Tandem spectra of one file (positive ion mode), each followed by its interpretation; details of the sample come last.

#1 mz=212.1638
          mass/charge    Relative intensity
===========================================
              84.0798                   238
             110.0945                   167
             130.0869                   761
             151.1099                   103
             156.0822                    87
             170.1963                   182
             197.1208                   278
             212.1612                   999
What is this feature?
No annotation. Observed at 780 s.

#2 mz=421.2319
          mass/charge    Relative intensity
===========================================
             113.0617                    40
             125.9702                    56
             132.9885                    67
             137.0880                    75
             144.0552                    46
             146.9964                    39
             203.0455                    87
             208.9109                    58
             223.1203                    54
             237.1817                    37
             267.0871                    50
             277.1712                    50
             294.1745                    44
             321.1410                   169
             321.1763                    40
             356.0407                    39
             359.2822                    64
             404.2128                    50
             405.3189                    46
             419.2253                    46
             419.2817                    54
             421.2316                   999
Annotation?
Tentative composition C18H39NaO7P+. Observed at 813 s.

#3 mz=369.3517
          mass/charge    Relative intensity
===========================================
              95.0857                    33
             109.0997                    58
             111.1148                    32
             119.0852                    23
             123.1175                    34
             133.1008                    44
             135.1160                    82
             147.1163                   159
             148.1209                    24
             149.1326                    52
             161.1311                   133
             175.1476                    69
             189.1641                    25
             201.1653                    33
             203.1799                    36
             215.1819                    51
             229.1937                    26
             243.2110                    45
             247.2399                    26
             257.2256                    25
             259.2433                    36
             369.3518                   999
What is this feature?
Tentatively Cholesterol, CC(C)CCCC(C)C1CCC2C3CC=C4CC(O)CCC4(C)C3CCC12C or a related isomer (C27H46O, [M+H-H2O]+). Likely class: Steroids and steroid derivatives. Estimated probability 0.60. Observed at 799 s.
Annotated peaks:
  95.0857 = C7H11+
  119.0852 = C9H11+
  123.1175 = C9H15+
  133.1008 = C10H13+
  135.1160 = C10H15+
  147.1163 = C11H15+
  149.1326 = C11H17+
  161.1311 = C12H17+
  175.1476 = C13H19+ (loss of C14H26)
  189.1641 = C14H21+ (loss of C13H24)
  203.1799 = C15H23+ (loss of C12H22)
  229.1937 = C17H25+ (loss of C10H20)
  243.2110 = C18H27+ (loss of C9H18)
  257.2256 = C19H29+ (loss of C8H16)
  259.2433 = C19H31+ (loss of C8H14)
  369.3518 = precursor
Structure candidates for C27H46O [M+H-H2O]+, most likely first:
  Cholesterol, CC(C)CCCC(C)C1CCC2C3CC=C4CC(O)CCC4(C)C3CCC12C (30%)
  something else (70%)

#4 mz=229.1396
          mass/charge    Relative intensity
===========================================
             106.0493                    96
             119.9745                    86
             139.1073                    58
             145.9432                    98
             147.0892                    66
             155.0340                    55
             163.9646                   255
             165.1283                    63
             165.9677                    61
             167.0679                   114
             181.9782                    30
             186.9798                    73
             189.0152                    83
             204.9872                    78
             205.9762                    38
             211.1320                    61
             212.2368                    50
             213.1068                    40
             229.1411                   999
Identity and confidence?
No confident match or formula. Observed at 805 s.

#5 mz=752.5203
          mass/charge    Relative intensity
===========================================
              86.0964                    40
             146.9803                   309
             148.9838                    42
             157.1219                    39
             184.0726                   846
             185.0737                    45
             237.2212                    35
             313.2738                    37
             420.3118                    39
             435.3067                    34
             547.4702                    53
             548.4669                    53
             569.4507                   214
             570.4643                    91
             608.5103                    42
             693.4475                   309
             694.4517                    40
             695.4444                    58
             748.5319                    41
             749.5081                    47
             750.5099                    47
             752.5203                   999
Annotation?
Tentative composition C42H75NO8P+. Estimated probability 0.50. Observed at 779 s.
Annotated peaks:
  86.0964 = C5H12N+
  157.1219 = C9H17O2+
  184.0726 = C5H15NO4P+
  237.2212 = C16H29O+
  313.2738 = C19H37O3+
  420.3118 = C25H42NO4+
  547.4702 = C35H63O4+
  548.4669 = C34H62NO4+
  693.4475 = C39H66O8P+ (loss of C3H9N)
  752.5203 = precursor

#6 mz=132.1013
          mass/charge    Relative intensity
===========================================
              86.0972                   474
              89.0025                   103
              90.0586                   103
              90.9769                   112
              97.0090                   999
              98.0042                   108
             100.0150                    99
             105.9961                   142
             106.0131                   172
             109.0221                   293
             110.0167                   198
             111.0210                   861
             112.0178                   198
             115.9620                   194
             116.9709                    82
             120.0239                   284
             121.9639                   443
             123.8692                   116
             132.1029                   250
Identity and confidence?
Ion formula C6H14NO2+; adduct and structure open. Much of the strong signal is not assigned to this ion. Observed at 792 s.

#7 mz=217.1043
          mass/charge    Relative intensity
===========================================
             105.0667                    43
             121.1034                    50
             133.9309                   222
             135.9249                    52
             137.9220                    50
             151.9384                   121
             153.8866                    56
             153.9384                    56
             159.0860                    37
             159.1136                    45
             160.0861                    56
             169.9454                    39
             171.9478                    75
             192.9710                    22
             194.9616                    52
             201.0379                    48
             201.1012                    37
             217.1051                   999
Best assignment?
Reads as inorganic or metal-containing ion. A better scan would help confirm this. Estimated probability 0.78. Observed at 808 s.

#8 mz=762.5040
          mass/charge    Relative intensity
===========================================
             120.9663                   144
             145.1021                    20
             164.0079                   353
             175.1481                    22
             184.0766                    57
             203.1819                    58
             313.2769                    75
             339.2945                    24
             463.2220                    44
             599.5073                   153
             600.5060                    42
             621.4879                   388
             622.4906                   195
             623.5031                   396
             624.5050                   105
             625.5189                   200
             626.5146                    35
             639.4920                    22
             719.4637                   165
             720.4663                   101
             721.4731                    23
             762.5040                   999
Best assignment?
Ion formula C41H74NNaO8P+; adduct and structure open. Likely class: Glycerophospholipids. Estimated probability 0.92. Observed at 785 s.
Annotated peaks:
  145.1021 = C11H13+
  164.0079 = C2H8NNaO4P+
  175.1481 = C13H19+
  184.0766 = C12H10NO+
  313.2769 = C22H35N+•
  463.2220 = C23H37NaO6P+
  599.5073 = C39H67O4+ (loss of C2H7NNaO4P)
  622.4906 = C35H70NNaO4P+ (loss of C6H4O4)
  719.4637 = C39H69NaO8P+ (loss of C2H5N)
  720.4663 = C39H70NaO8P+•
  721.4731 = C39H71NaO8P+ (loss of C2H3N)
  762.5040 = precursor

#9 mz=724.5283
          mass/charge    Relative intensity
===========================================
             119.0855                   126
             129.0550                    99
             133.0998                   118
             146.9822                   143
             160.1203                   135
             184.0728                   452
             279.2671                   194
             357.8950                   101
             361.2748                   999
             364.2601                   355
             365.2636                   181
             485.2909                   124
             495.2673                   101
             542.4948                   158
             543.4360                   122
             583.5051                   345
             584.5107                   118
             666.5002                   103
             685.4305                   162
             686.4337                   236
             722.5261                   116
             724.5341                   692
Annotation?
No confident match or formula. Observed at 811 s.

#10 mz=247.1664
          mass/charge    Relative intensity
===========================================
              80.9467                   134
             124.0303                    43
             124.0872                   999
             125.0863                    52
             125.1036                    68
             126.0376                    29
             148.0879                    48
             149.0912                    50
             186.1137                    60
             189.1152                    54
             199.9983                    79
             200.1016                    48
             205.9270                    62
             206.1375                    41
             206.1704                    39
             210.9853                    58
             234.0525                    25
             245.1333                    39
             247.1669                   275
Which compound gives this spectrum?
Tentative composition C12H19N6+. A better scan would help confirm this. Estimated probability 0.86. Observed at 807 s.
Annotated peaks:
  124.0872 = C6H10N3+ (loss of C6H9N3)
  148.0879 = C8H10N3+ (loss of C4H9N3)
  247.1669 = precursor

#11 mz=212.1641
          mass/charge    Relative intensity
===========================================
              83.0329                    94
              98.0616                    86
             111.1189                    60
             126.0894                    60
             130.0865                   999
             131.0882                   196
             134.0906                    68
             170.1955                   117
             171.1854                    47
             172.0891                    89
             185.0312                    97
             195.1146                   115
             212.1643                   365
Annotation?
C12H22NO2+; most likely C12H21NO2 as [M+H]+. No structure assigned. A better scan would help confirm this. Estimated probability 0.81. Observed at 786 s.
Annotated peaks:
  130.0865 = C6H12NO2+ (loss of C6H10)
  212.1643 = precursor
Structure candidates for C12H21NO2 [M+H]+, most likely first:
  1-(cyclohexylamino)cyclopentane-1-carboxylic acid, O=C(O)C1(NC2CCCCC2)CCCC1 (13%)
  cyclohexyl piperidine-2-carboxylate, O=C(OC1CCCCC1)C1CCCCN1 (4%)
  cyclohexyl piperidine-1-carboxylate, O=C(OC1CCCCC1)N1CCCCC1 (3%)
  something else (80%)

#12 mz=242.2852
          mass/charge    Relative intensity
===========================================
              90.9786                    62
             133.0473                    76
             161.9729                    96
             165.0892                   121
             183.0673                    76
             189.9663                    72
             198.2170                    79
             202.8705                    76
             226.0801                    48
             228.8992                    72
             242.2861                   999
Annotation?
Tentative composition C16H36N+. A better scan would help confirm this. Observed at 780 s.

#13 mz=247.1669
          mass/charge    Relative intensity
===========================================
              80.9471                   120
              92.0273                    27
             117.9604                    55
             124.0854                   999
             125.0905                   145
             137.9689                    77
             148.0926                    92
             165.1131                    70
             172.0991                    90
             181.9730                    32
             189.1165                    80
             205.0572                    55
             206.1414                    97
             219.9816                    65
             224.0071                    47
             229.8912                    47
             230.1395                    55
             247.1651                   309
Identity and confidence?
Tentative composition C16H23O2+. A better scan would help confirm this. Much of the strong signal is not assigned to this ion. Observed at 806 s.

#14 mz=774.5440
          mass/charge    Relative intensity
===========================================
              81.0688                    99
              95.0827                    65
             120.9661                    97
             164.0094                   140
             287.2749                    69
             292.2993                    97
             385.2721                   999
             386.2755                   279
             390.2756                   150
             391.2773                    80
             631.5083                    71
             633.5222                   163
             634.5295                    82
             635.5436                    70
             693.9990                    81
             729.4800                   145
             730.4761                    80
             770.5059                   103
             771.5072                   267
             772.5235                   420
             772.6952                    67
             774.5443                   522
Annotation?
A weak lead: PE O-40:8, C45H76NO7P, [M+H]+. Estimated probability 0.51. Observed at 809 s.
Annotated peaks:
  81.0688 = C6H9+
  164.0094 = C4H7NO4P+
  287.2749 = C21H35+
  292.2993 = C20H38N+
  390.2756 = C20H41NO4P+
  634.5295 = C39H73NO3P+ (loss of C6H4O4)
  635.5436 = C43H71O3+ (loss of C2H6NO4P)
  729.4800 = C43H70O7P+ (loss of C2H7N)
  730.4761 = C42H69NO7P+ (loss of C3H8)
  774.5443 = precursor

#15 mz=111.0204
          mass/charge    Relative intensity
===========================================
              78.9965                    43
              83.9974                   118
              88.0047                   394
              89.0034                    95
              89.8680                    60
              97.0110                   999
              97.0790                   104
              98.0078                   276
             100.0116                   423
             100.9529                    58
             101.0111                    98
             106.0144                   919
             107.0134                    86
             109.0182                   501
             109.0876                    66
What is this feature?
Tentative composition C2H8O3P+. A better scan would help confirm this. Much of the strong signal is not assigned to this ion. Observed at 811 s.

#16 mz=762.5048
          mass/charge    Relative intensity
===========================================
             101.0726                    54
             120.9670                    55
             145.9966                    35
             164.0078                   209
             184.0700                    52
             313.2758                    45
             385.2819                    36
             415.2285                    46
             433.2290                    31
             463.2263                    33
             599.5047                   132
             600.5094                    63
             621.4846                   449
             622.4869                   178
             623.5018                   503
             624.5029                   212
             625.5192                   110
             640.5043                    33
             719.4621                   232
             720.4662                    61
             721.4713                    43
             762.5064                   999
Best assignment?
Ion formula C41H74NNaO8P+; adduct and structure open. Likely class: Glycerophospholipids. Estimated probability 0.92. Observed at 785 s.
Annotated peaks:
  145.9966 = C2H6NNaO3P+
  164.0078 = C2H8NNaO4P+
  621.4846 = C39H66NaO4+ (loss of C2H8NO4P)
  719.4621 = C39H69NaO8P+ (loss of C2H5N)
  762.5064 = precursor

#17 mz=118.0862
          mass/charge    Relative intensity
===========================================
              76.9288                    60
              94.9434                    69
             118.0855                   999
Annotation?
Tentative composition C5H12NO2+. Observed at 807 s.

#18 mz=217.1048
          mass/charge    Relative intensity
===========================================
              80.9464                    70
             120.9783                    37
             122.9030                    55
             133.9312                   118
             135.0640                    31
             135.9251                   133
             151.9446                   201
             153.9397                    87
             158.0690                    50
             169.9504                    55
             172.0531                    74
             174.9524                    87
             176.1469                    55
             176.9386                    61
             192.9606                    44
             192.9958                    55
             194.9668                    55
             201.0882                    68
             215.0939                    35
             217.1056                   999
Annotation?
Reads as inorganic or metal-containing ion. A better scan would help confirm this. Estimated probability 0.78. Observed at 807 s.

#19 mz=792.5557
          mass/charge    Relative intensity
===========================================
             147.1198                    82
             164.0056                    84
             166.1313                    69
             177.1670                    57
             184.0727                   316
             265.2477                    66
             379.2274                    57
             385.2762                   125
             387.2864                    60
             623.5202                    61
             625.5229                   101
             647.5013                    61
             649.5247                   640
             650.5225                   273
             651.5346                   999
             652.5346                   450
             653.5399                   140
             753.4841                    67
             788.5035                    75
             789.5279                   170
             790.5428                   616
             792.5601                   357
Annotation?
Tentative composition C45H79NO8P+. Likely class: Glycerophospholipids. Estimated probability 0.86. Observed at 799 s.
Annotated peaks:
  184.0727 = C5H15NO4P+
  379.2274 = C25H31O3+
  387.2864 = C25H39O3+
  651.5346 = C43H71O4+ (loss of C2H8NO4P)
  792.5601 = precursor

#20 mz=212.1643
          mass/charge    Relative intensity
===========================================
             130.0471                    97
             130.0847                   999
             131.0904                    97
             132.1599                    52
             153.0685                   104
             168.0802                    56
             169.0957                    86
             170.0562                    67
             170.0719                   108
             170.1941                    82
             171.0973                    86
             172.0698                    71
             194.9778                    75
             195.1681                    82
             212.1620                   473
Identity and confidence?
Ion formula C12H22NO2+; adduct and structure open. Much of the strong signal is not assigned to this ion. Observed at 783 s.

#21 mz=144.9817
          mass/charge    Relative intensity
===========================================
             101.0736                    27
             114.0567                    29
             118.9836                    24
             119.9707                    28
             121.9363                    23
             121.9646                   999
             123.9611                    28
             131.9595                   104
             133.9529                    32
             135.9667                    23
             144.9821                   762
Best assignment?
Reads as inorganic or metal-containing ion. Estimated probability 0.80. Observed at 794 s.

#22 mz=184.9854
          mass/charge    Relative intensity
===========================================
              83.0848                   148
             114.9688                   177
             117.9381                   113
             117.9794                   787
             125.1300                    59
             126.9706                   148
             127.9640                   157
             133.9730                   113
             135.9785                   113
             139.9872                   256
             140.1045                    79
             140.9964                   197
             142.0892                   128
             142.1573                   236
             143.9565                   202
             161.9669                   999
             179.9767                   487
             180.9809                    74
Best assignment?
Reads as inorganic or metal-containing ion. A better scan would help confirm this. Estimated probability 0.78. Observed at 780 s.

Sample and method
Instrument: maXis
Run type: pooled QC
Dataset: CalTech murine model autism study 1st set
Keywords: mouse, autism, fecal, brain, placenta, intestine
